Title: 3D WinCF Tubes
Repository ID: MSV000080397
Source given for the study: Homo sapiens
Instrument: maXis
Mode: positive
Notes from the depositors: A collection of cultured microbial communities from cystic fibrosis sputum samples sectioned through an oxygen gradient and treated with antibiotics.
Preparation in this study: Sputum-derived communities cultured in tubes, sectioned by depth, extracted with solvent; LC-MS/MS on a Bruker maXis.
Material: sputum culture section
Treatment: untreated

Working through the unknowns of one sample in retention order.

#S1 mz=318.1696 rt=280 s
- 159.0666 -- 100
- 172.0750 -- 28 = C11H10NO+
- 186.0891 -- 26 = C12H12NO+
- 256.1694 -- 20 = C17H22NO+ (loss of CH2O3)
- 158.0562 -- 18
- 184.0758 -- 18 = C12H10NO+
- 198.0928 -- 17
- 160.0676 -- 12
- 185.0827 -- 11
- 145.0480 -- 10 = C6H9O4+
- 187.0947 -- 9
- 196.0763 -- 8
- 318.1703 -- 8 = precursor
- 172.1166 -- 7
What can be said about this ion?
Tentative composition C18H24NO4+.

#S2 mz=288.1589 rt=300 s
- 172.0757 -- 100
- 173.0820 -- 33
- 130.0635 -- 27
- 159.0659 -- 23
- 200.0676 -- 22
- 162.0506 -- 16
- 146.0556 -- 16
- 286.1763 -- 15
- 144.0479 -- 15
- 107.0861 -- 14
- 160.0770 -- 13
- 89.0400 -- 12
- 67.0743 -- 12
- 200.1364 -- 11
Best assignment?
Ion C17H22NO3+, likely [M+H]+ of C17H21NO3; structure open.

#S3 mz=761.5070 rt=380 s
- 437.1922 -- 100 = C19H34O9P+
- 184.0729 -- 42 = C5H15NO4P+
- 347.3021 -- 19
- 221.0350 -- 18
- 234.1661 -- 17
- 356.2639 -- 17
- 184.1036 -- 16
- 508.8698 -- 15
- 345.1410 -- 15
- 347.3418 -- 15
- 467.1913 -- 15
- 111.1139 -- 14
- 124.9893 -- 14
- 491.1703 -- 14
Which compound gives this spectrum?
A weak lead: PS 33:3, C39H70NO10P, [M+NH4]+.

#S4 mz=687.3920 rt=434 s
- 687.3936 -- 100 = precursor
- 395.2768 -- 44
- 315.1054 -- 36
- 549.4902 -- 25
- 396.2772 -- 21
- 541.3262 -- 17
- 542.3378 -- 13
- 211.1281 -- 13 = C10H20NaO3+
- 316.1084 -- 12
- 503.2447 -- 11
- 504.2495 -- 9
- 550.4843 -- 9
- 333.1173 -- 8
- 129.0487 -- 8
Best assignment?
Tentative composition C33H60NaO13+.

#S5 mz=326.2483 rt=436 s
- 172.0756 -- 100 = C11H10NO+
- 326.2477 -- 88 = precursor
- 159.0681 -- 28
- 173.0824 -- 21
- 160.0721 -- 13
- 174.0882 -- 13
- 185.0806 -- 10
- 186.0903 -- 9 = C12H12NO+
- 198.0919 -- 8 = C13H12NO+
- 324.2348 -- 7
- 200.1080 -- 7 = C13H14NO+
- 146.0411 -- 6
- 122.0182 -- 6
- 166.1708 -- 6
Identity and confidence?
Ion C22H32NO+, likely [M+H]+ of C22H31NO; structure open.
Ranked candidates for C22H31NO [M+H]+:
  2-[(E)-tridec-4-enyl]-1H-quinolin-4-one, CCCCCCCCC=CCCCc1cc(=O)c2ccccc2[nH]1 0.30
  other 0.70

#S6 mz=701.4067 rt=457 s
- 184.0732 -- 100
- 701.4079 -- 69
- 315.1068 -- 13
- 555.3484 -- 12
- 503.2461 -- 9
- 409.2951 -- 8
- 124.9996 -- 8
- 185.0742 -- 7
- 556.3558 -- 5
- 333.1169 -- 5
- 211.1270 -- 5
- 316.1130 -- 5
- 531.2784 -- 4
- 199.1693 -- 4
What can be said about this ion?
Tentative formulas, best first: C41H54FN4O5+ (97% of fragment height). Losses from the precursor: C6H10O4 to 555.3484.

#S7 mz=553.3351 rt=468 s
- 553.3354 -- 100 = precursor
- 211.1296 -- 70 = C10H20NaO3+
- 407.2784 -- 43
- 357.1879 -- 38
- 358.1932 -- 16
- 408.2867 -- 14
- 258.2853 -- 12
- 169.0462 -- 10 = C6H10NaO4+
- 369.3416 -- 9
- 212.1348 -- 8
- 382.3476 -- 7
- 254.0707 -- 7
- 357.2666 -- 7
- 98.0704 -- 7
What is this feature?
Ion C28H50NaO9+, likely [M+Na]+ of C28H50O9; structure open. A better scan would help confirm this.
Ranked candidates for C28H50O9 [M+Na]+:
  CCCCCCC=CCC(CC(=O)OC(CCCCCCC)CC(=O)O)OC1OC(C)C(O)C(O)C1O 0.11
  CCCCCCCC=CC(CC(=O)O)OC(=O)CC(CCCCCCC)OC1OC(C)C(O)C(O)C1O (in silico) 0.10
  other 0.79

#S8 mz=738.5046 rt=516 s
- 164.0079 -- 100 = C2H8NNaO4P+
- 184.0724 -- 62
- 738.5056 -- 37 = precursor
- 597.4872 -- 34
- 598.4939 -- 25
- 575.4989 -- 24
- 120.9683 -- 22 = C2H2O4P+
- 695.4656 -- 17 = C37H69NaO8P+ (loss of C2H5N)
- 599.4957 -- 16
- 601.5090 -- 16
- 379.2894 -- 15
- 576.5061 -- 14
- 86.0991 -- 14
- 735.4700 -- 14
What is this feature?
Tentative composition C39H74NNaO8P+.

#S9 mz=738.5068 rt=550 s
- 381.3001 -- 100 = C23H41O4+
- 184.0723 -- 29
- 382.3014 -- 21
- 682.4795 -- 19
- 575.5070 -- 17
- 164.0068 -- 14 = C2H8NNaO4P+
- 558.4915 -- 11
- 695.4566 -- 10 = C37H69NaO8P+ (loss of C2H5N)
- 680.5076 -- 9
- 738.4966 -- 8 = precursor
- 597.4897 -- 7
- 598.4894 -- 6
- 683.4834 -- 6
- 120.9665 -- 6
Best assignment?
Tentative composition C39H74NNaO8P+. Another ion of the same compound would help confirm this.

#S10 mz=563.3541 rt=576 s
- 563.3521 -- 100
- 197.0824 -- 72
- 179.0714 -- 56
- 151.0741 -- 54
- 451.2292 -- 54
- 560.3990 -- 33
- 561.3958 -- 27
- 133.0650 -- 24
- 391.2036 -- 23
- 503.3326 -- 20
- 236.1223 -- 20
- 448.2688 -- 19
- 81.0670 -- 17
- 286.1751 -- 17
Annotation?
Tentative composition C30H52NaO8+. A better scan would help confirm this.

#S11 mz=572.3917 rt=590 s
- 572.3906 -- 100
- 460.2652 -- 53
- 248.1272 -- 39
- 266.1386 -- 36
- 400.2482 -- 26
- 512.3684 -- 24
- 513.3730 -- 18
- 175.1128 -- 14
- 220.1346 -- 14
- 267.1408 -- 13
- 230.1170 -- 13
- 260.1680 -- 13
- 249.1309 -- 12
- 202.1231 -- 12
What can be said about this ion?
Losses from the precursor: C2H4O2 to 512.3684.

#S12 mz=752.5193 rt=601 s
- 184.0719 -- 100
- 164.0092 -- 52
- 709.4894 -- 24
- 752.5159 -- 22 = precursor
- 611.5014 -- 19
- 607.5690 -- 18 = C39H75O4+
- 146.9802 -- 16 = C2H5NaO4P+
- 710.4720 -- 16 = C37H70NNaO8P+ (loss of C3H6)
- 120.9663 -- 16
- 695.4539 -- 15 = C37H69NaO8P+ (loss of C3H7N)
- 549.4902 -- 15
- 186.0779 -- 14
- 107.0908 -- 14
- 612.5081 -- 14
Which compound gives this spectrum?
Tentative composition C40H76NNaO8P+.

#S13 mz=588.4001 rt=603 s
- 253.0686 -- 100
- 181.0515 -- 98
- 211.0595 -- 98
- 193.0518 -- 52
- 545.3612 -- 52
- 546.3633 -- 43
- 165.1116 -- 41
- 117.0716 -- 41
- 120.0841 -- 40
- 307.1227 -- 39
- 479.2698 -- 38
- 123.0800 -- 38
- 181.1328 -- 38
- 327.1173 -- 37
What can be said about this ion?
Tentative composition C29H60NNaO7P+. Another ion of the same compound would help confirm this.

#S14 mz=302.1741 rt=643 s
- 175.0623 -- 100
- 91.0535 -- 33 = C7H7+
- 188.0711 -- 31 = C11H10NO2+
- 284.1659 -- 22 = C18H22NO2+ (loss of H2O)
- 147.0655 -- 18
- 202.0833 -- 18
- 286.1772 -- 18
- 302.1706 -- 17 = precursor
- 176.0695 -- 17 = C10H10NO2+
- 146.0588 -- 17 = C9H8NO+
- 185.8395 -- 15
- 109.0783 -- 15
- 212.2340 -- 14
- 174.0540 -- 14 = C10H8NO2+
What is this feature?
Ion C18H24NO3+, likely [M+H]+ of C18H23NO3; structure open.

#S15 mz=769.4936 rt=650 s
- 288.1947 -- 100
- 195.0014 -- 47 = C3H9NaO6P+
- 286.1790 -- 27
- 164.0050 -- 16
- 641.5100 -- 14
- 289.1972 -- 14
- 628.5369 -- 11
- 627.5366 -- 11
- 575.5021 -- 10
- 709.5208 -- 9
- 184.0733 -- 9
- 643.5236 -- 8 = C39H72NaO5+
- 605.5389 -- 8
- 606.5488 -- 8
What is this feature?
Tentative composition C40H75NaO10P+. A better scan would help confirm this.

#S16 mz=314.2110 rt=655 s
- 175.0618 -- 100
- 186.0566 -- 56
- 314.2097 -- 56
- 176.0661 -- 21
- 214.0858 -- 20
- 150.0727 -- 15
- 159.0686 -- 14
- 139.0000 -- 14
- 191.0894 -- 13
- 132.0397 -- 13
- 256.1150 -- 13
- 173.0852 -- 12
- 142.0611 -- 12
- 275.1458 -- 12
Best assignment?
Ion C20H28NO2+, likely [M+H]+ of C20H27NO2; structure open.

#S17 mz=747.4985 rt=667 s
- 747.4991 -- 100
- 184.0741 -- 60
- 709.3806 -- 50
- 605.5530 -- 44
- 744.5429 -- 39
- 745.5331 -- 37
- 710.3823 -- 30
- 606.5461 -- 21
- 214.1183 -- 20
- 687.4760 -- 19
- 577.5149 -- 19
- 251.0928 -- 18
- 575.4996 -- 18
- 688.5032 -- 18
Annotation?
Losses from the precursor: C2H4O2 to 687.4760.

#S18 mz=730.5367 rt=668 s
- 589.5182 -- 100 = C38H69O4+
- 590.5203 -- 32
- 184.0740 -- 26
- 591.5233 -- 25
- 264.2729 -- 21
- 730.5423 -- 20 = precursor
- 294.1416 -- 19
- 239.0929 -- 19
- 265.2773 -- 15
- 282.2843 -- 15
- 589.6205 -- 15
- 666.4666 -- 13
- 277.1224 -- 13 = C19H17O2+
- 451.3161 -- 13 = C23H48O6P+
Which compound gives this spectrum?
Tentative composition C40H77NO8P+.

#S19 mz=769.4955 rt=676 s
- 195.0034 -- 100
- 289.1965 -- 32 = C22H25+
- 164.0082 -- 27
- 288.1922 -- 26
- 627.5376 -- 24
- 307.0845 -- 21
- 184.0734 -- 18
- 769.4893 -- 16 = precursor
- 269.0988 -- 16
- 290.1811 -- 15
- 642.5406 -- 12
- 286.1829 -- 12
- 641.5093 -- 12
- 136.0881 -- 11
What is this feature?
Tentative composition C40H75NaO10P+.

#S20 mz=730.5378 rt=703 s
- 589.5205 -- 100 = C38H69O4+
- 590.5214 -- 45
- 184.0723 -- 44 = C5H15NO4P+
- 164.0023 -- 21
- 123.1163 -- 18 = C9H15+
- 48.0159 -- 18
- 489.5156 -- 17
- 83.0842 -- 16 = C6H11+
- 543.4908 -- 16
- 95.0830 -- 16
- 165.1499 -- 16
- 81.0690 -- 16 = C6H9+
- 523.4482 -- 16 = C29H64O5P+
- 135.1163 -- 16 = C10H15+
Identity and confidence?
Tentative composition C40H77NO8P+.

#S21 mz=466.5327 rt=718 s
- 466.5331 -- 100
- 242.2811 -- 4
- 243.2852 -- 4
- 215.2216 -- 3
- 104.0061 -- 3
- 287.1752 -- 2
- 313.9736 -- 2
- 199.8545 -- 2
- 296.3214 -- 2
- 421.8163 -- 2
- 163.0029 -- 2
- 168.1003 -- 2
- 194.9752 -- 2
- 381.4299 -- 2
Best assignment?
Tentative composition C32H68N+. A better scan would help confirm this.

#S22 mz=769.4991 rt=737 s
- 195.0014 -- 100 = C3H9NaO6P+
- 164.0077 -- 24
- 299.1958 -- 21
- 256.9202 -- 18
- 325.0845 -- 18
- 342.3356 -- 17
- 221.1380 -- 16
- 132.1059 -- 16
- 222.1175 -- 16
- 643.0130 -- 16
- 557.3658 -- 15
- 767.5791 -- 15
- 278.1412 -- 15
- 575.4919 -- 14
What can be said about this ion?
Tentative composition C40H75NaO10P+.

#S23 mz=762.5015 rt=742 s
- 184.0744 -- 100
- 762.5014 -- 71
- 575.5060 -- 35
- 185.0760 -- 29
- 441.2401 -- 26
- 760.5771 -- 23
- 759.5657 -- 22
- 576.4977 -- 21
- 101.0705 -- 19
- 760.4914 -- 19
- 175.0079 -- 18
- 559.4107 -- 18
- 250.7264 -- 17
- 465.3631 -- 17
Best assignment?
Tentative composition C43H73NO8P+. A better scan would help confirm this.

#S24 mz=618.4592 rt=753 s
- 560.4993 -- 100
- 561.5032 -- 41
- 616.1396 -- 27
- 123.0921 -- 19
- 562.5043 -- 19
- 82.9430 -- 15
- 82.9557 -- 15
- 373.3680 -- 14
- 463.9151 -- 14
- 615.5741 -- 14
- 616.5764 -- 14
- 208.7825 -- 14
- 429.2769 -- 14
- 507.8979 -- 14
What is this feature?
Fragments with one fitting formula: 123.0921 C7H11N2+.

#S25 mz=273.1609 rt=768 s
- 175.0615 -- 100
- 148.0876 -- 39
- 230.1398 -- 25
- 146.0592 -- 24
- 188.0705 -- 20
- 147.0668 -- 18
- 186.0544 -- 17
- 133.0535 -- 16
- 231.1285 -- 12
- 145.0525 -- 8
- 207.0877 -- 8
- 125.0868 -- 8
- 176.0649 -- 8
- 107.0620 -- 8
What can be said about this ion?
Tentative formulas, best first: C16H21N2O2+ (55% of fragment height).

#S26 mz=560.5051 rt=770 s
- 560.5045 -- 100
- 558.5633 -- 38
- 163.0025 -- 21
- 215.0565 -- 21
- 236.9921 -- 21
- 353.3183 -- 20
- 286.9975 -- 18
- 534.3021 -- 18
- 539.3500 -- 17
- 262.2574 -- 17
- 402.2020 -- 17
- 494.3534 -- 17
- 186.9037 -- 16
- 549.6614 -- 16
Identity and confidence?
Tentative composition C34H67NNaO3+. Another ion of the same compound would help confirm this. Some main peaks are unassigned, so the spectrum may be mixed.

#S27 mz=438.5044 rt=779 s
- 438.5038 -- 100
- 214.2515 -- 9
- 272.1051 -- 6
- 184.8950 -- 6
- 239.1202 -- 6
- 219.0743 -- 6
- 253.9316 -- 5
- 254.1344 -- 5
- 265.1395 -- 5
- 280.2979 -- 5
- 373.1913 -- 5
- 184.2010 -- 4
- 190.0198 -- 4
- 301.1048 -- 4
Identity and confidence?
Tentative composition C30H64N+. A better scan would help confirm this.
